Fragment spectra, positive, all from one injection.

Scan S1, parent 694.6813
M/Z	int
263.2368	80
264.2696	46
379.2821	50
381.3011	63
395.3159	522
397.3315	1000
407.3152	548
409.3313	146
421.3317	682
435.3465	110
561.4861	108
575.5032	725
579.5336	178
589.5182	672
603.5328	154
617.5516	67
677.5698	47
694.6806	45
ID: Likely inorganic or metal-containing ion. This scan alone may not settle the call. tR 8.7 min.

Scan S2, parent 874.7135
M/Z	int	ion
184.0733	48	C9H12O4+•
275.2002	32	C18H27O2+
293.2121	21	C18H29O3+
515.3752	15	C32H51O5+
547.4713	208	C35H63O4+
559.4368	34	C35H59O5+
575.5026	46	C37H67O4+
577.4459	115	C35H61O6+
577.5175	41	C37H69O4+
601.5185	48	C39H69O4+
611.4656	47
629.4772	173	C39H65O6+
632.4999	14
689.6504	18
743.5791	43	C46H79O7+ (C7H17NO lost)
839.6765	132	C53H91O7+ (H2O + NH3 lost)
857.6874	71	C53H93O8+ (NH3 lost)
874.7164	1000	C53H96NO8+ (precursor)
ID: Best ion formula, uncertain: C53H96NO8+. tR 8.7 min.

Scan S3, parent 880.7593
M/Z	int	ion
239.2378	13
277.2165	47	C18H29O2+
313.2754	14
465.3601	14
467.3730	20	C28H51O5+
491.4091	13
507.4016	23
551.5031	268	C35H67O4+
561.4526	29
561.4865	18
589.4822	458
617.5150	29
721.5976	203	C44H81O7+ (C9H21NO lost)
739.6537	73
827.7085	26
845.7214	257	C53H97O7+ (H2O + NH3 lost)
862.7441	24
880.7557	1000	C53H102NO8+ (precursor)
ID: Composition C53H102NO8+; not identified further. tR 8.7 min.

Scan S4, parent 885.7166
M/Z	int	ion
293.2119	169	C18H29O3+
575.5032	413
603.4629	21
605.4778	471
629.4785	884	C37H66NaO6+
631.4945	28
867.7080	239	C53H96NaO7+ (H2O lost)
885.7174	1000	C53H98NaO8+ (precursor)
ID: Best ion formula, uncertain: C53H98NaO8+. tR 8.8 min.

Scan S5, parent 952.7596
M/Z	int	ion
293.2112	52	C18H29O3+
575.5031	29
599.5024	63
601.5193	71
603.5252	24	C38H69NO4+•
605.4765	61
613.4829	26
625.5185	83
629.4773	34
630.4805	22	C37H67NaO6+•
631.4904	164	C37H68NaO6+
633.4982	21
653.4761	62	C39H66NaO6+
655.4911	102
679.4955	45	C41H68NaO6+
917.7199	93
935.7330	92	C57H100NaO8+ (NH3 lost)
952.7536	1000	C57H103NNaO8+ (precursor)
ID: Best ion formula, uncertain: C57H103NNaO8+. This ion alone may not settle the call. tR 8.8 min.

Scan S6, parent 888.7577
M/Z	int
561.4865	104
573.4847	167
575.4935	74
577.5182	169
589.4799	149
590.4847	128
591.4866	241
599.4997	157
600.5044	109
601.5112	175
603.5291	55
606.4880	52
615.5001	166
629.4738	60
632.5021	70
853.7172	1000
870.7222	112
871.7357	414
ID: Composition C55H102NO7+; not identified further. tR 8.8 min.

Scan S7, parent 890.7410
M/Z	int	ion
293.2104	186	C18H29O3+
563.5021	347	C36H67O4+
575.4884	14
577.4479	15
577.5181	22	C37H69O4+
578.5198	14
591.4588	429
603.4604	19
605.4787	61	C37H65O6+
617.4772	80	C38H65O6+
619.4935	22	C38H67O6+
631.4921	548	C39H67O6+
645.5062	18
855.7127	83	C54H95O7+ (H2O + NH3 lost)
855.7542	18
872.7363	27	C54H98NO7+ (H2O lost)
873.7185	148	C54H97O8+ (NH3 lost)
890.7425	1000	C54H100NO8+ (precursor)
ID: Best ion formula, uncertain: C54H100NO8+. tR 8.8 min.

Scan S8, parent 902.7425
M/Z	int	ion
275.2009	16
293.2108	147	C18H29O3+
575.5020	420	C37H67O4+
577.5188	21
587.4642	15
603.4604	67	C37H63O6+
603.5333	50	C39H71O4+
605.4761	406	C37H65O6+
611.4675	15
629.4760	710	C39H65O6+
631.4891	54
771.6078	21
867.6992	139
885.7151	139	C55H97O8+ (NH3 lost)
902.7402	1000	C55H100NO8+ (precursor)
ID: Best ion formula, uncertain: C55H100NO8+. tR 8.8 min.

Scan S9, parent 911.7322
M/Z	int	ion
293.2113	82	C18H29O3+
601.5179	249	C39H69O4+
611.4670	9
629.4763	429	C39H65O6+
631.4921	332	C39H67O6+
655.4908	16
893.7216	181	C57H97O7+ (H2O lost)
908.8452	11
911.7305	1000	C57H99O8+ (precursor)
ID: Best ion formula, uncertain: C57H99O8+. tR 8.8 min.

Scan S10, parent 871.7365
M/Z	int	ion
184.0737	12
277.2173	54	C18H29O2+
313.2727	11
491.3738	12
541.4575	11
575.5047	17	C37H67O4+
577.5171	244	C37H69O4+
589.4818	226	C37H65O5+
591.4985	9
597.4854	11
615.4967	385	C39H67O5+
617.5147	11
686.6134	9
747.6163	36	C46H83O7+ (C9H16 lost)
771.6509	12
853.7271	108	C55H97O6+ (H2O lost)
854.6825	15
871.7377	1000	C55H99O7+ (precursor)
ID: Best ion formula, uncertain: C55H99O7+. tR 8.8 min.

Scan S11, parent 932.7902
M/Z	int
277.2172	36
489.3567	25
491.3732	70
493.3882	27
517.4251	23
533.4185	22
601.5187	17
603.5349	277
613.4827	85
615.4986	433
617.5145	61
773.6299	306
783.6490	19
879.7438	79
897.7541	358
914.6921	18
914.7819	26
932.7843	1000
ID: Mass differences fit H2O + NH3 to 897.7541. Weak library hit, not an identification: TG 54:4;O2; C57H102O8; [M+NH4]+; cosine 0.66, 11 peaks. tR 8.9 min.

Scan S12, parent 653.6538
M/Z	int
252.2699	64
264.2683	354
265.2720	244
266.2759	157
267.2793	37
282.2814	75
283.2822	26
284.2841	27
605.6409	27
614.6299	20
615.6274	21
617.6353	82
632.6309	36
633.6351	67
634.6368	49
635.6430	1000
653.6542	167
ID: Mass differences fit H2O to 635.6430. Tentative formulas, best first: C41H85N2O3+ (score 0.95, explains 54%). The first would be C41H84N2O3 as [M+H]+. Assuming C41H85N2O3+: fragments: 635.6430 C41H83N2O2+, 617.6353 C41H81N2O+, 264.2683 C18H34N+, 252.2699 C17H34N+. tR 8.9 min.

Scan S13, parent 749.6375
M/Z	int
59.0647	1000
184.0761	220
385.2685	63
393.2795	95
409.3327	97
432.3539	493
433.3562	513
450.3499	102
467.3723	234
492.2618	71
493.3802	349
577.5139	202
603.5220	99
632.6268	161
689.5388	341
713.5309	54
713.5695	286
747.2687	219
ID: Best ion formula, uncertain: C45H85N2O6+. This ion alone may not settle the call. tR 8.9 min.

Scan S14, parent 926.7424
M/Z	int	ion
275.1993	20
293.2104	14	C18H29O3+
337.2755	15	C21H37O3+
515.3742	10	C32H51O5+
575.5035	13	C37H67O4+
599.5037	160	C39H67O4+
601.5178	35	C39H69O4+
611.4672	54	C39H63O5+
627.4625	31	C39H63O6+
629.4781	210	C39H65O6+
631.4946	20	C39H67O6+
795.6103	36	C50H83O7+ (C7H17NO lost)
797.6307	9	C50H85O7+ (C7H15NO lost)
891.7048	148	C57H95O7+ (H2O + NH3 lost)
909.7126	102
917.7200	10
923.8045	12
926.7458	1000	C57H100NO8+ (precursor)
ID: Best ion formula, uncertain: C57H100NO8+. tR 8.9 min.

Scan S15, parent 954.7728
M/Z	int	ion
293.2116	56	C18H29O3+
575.5021	59	C37H67O4+
599.5049	27	C39H67O4+
601.5179	220	C39H69O4+
605.4769	90	C37H65O6+
627.5333	98	C41H71O4+
629.4792	29	C39H65O6+
631.4947	45	C39H67O6+
637.4818	31	C41H65O5+
639.4957	27	C41H67O5+
655.4924	66	C41H67O6+
657.5083	82	C41H69O6+
681.5075	114	C43H69O6+
901.7279	30	C59H97O6+ (2 H2O + NH3 lost)
919.7374	120	C59H99O7+ (H2O + NH3 lost)
936.7540	24
937.7469	97	C59H101O8+ (NH3 lost)
954.7722	1000	C59H104NO8+ (precursor)
ID: Best ion formula, uncertain: C59H104NO8+. tR 8.9 min.

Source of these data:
Study organism: Homo sapiens/Rattus norvegicus
Study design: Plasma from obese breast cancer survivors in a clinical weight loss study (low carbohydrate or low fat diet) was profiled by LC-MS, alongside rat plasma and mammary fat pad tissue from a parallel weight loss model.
Method: QTOF positive mode
Project: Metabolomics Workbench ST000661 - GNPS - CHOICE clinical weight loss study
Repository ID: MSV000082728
